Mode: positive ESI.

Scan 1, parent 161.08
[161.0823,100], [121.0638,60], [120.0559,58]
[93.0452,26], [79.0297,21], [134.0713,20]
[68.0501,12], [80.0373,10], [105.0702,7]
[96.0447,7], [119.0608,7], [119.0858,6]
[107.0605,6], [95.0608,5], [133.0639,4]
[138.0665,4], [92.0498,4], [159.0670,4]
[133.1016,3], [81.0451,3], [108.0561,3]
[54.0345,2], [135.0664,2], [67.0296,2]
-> By mass alone: 107.0605 C6H7N2+, 96.0447 C5H6NO+, 95.0608 C5H7N2+, 93.0452 C5H5N2+, 92.0498 C6H6N+, 81.0451 C4H5N2+, 79.0297 C4H3N2+, 68.0501 C4H6N+. Retention 10.6 min.

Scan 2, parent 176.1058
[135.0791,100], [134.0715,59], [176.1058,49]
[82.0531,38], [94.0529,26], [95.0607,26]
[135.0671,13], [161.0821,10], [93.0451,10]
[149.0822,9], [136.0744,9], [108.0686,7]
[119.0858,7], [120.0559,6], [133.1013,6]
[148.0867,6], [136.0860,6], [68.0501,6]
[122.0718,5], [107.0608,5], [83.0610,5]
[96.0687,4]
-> By mass alone: 148.0867 C8H10N3+, 134.0715 C7H8N3+, 119.0858 C9H11+, 68.0501 C4H6N+. Retention 10.6 min.

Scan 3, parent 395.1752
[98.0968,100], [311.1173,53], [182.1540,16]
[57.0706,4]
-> By mass alone: 98.0968 C6H12N+. Retention 10.6 min.

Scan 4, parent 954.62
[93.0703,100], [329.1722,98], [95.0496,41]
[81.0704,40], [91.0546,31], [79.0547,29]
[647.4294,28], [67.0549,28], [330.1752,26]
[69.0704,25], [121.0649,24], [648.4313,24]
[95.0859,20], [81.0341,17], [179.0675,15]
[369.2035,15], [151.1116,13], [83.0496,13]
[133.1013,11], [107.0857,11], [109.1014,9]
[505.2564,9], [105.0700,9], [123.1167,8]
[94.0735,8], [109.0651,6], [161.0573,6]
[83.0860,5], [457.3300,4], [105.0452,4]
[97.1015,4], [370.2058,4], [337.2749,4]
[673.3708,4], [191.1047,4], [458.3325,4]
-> By mass alone: 123.1167 C9H15+, 109.1014 C8H13+, 109.0651 C7H9O+, 107.0857 C8H11+, 105.0700 C8H9+, 95.0859 C7H11+, 95.0496 C6H7O+, 93.0703 C7H9+, 91.0546 C7H7+, 83.0496 C5H7O+, 81.0704 C6H9+, 81.0341 C5H5O+, 79.0547 C6H7+, 69.0704 C5H9+, 67.0549 C5H7+. Retention 10.6 min.

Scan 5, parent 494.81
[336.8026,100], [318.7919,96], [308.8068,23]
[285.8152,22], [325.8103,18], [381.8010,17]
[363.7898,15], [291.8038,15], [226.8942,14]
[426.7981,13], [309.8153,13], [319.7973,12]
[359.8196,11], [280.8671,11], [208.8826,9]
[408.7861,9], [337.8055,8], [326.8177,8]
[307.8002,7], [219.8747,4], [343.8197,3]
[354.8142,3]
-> Reads as inorganic or metal-containing ion. Confidence 0.80. Retention 10.6 min.

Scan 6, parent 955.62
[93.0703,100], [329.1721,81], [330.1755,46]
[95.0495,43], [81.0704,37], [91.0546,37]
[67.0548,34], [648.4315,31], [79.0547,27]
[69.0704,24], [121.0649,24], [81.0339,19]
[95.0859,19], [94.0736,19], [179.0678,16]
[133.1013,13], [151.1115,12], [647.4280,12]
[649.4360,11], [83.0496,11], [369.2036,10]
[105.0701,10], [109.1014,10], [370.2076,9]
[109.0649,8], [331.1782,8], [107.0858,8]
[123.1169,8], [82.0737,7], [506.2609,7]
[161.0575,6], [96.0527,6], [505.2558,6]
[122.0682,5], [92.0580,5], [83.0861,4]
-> By mass alone: 123.1169 C9H15+, 109.1014 C8H13+, 107.0858 C8H11+, 105.0701 C8H9+, 95.0859 C7H11+, 95.0495 C6H7O+, 93.0703 C7H9+, 91.0546 C7H7+, 83.0496 C5H7O+, 81.0704 C6H9+, 81.0339 C5H5O+, 79.0547 C6H7+, 69.0704 C5H9+, 67.0548 C5H7+. Retention 10.6 min.

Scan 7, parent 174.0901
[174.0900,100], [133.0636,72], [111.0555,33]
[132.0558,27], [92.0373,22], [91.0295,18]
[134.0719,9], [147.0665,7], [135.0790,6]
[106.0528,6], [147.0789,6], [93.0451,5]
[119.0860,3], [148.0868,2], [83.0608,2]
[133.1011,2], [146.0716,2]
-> By mass alone: 132.0558 C7H6N3+. Retention 10.6 min.

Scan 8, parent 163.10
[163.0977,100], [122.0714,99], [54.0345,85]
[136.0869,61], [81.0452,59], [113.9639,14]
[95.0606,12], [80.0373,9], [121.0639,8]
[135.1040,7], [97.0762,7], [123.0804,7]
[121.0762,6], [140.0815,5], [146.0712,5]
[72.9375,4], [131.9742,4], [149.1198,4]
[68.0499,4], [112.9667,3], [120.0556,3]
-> By mass alone: 95.0606 C5H7N2+, 81.0452 C4H5N2+, 54.0345 C3H4N+. Retention 10.6 min.

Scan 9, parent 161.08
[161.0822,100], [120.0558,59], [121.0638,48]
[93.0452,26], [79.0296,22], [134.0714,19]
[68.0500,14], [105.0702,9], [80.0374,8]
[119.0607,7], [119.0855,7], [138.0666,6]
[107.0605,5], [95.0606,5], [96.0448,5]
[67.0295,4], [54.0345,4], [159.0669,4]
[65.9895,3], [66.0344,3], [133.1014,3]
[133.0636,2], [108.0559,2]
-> By mass alone: 107.0605 C6H7N2+, 96.0448 C5H6NO+, 95.0606 C5H7N2+, 93.0452 C5H5N2+, 79.0296 C4H3N2+, 68.0500 C4H6N+, 67.0295 C3H3N2+, 66.0344 C4H4N+, 54.0345 C3H4N+. Retention 10.6 min.

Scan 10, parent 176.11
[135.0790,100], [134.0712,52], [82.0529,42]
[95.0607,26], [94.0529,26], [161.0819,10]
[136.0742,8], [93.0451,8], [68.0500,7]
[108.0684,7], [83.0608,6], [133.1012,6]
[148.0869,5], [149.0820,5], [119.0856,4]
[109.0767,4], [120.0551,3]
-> Unknown. Retention 10.7 min.

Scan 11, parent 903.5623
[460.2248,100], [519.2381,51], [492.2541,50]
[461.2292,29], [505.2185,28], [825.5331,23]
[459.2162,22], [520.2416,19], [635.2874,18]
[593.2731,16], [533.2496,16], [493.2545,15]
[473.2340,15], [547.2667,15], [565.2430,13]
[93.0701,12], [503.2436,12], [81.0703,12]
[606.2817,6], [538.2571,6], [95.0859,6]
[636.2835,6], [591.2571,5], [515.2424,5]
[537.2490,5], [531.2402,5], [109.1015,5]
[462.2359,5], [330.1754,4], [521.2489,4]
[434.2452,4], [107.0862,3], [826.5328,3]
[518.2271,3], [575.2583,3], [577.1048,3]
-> By mass alone: 95.0859 C7H11+, 93.0701 C7H9+, 81.0703 C6H9+. Retention 10.7 min.

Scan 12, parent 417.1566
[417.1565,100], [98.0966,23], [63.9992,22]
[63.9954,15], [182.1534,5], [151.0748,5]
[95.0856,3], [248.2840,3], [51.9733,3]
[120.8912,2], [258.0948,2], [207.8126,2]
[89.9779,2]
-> By mass alone: 98.0966 C6H12N+, 95.0856 C7H11+. Retention 10.7 min.

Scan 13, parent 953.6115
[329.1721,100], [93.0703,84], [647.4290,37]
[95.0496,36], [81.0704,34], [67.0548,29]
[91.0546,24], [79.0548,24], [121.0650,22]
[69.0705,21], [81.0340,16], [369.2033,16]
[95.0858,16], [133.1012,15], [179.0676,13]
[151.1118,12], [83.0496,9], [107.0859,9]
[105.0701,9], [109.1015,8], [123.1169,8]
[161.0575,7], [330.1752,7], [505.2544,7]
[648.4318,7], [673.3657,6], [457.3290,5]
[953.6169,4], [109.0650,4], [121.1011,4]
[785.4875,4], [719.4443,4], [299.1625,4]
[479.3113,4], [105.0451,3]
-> By mass alone: 123.1169 C9H15+, 121.0650 C8H9O+, 109.1015 C8H13+, 107.0859 C8H11+, 105.0701 C8H9+, 95.0858 C7H11+, 95.0496 C6H7O+, 93.0703 C7H9+, 91.0546 C7H7+, 83.0496 C5H7O+, 81.0704 C6H9+, 81.0340 C5H5O+, 79.0548 C6H7+, 69.0705 C5H9+, 67.0548 C5H7+. Retention 10.7 min.

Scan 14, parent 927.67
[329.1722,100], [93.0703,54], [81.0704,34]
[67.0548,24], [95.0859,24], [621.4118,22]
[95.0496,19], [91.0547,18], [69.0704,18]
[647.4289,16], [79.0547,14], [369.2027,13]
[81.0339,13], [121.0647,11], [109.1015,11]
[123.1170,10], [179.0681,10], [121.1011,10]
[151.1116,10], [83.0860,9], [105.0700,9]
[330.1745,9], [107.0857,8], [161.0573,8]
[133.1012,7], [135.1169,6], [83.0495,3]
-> By mass alone: 123.1170 C9H15+, 109.1015 C8H13+, 107.0857 C8H11+, 105.0700 C8H9+, 95.0859 C7H11+, 95.0496 C6H7O+, 93.0703 C7H9+, 91.0547 C7H7+, 83.0860 C6H11+, 81.0704 C6H9+, 81.0339 C5H5O+, 79.0547 C6H7+, 69.0704 C5H9+, 67.0548 C5H7+. Retention 10.7 min.

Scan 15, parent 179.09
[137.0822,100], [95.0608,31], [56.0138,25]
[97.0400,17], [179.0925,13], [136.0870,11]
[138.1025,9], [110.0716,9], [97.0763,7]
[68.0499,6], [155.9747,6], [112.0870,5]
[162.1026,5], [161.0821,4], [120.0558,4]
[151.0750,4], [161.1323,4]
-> By mass alone: 97.0763 C5H9N2+, 97.0400 C4H5N2O+, 95.0608 C5H7N2+, 68.0499 C4H6N+, 56.0138 C2H2NO+. Retention 10.7 min.

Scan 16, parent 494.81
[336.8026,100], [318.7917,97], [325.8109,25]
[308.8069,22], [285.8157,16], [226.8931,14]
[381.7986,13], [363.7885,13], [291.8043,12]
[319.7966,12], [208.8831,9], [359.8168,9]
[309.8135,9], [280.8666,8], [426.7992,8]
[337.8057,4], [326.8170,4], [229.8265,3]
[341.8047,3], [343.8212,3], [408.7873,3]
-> Reads as inorganic or metal-containing ion. Confidence 0.80. Retention 10.7 min.

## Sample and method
Organism or sample type: Euphorbiaceae
Acquired on: Q-Exactive Plus
Preparation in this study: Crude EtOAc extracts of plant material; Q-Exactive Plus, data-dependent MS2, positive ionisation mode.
Material: plant crude extract
Extract: ethyl acetate
Setting: New Caledonia
Method: Q-Exactive Plus, ddMS2, positive mode
Project: New Caledonian Euphorbiaceae part1
MassIVE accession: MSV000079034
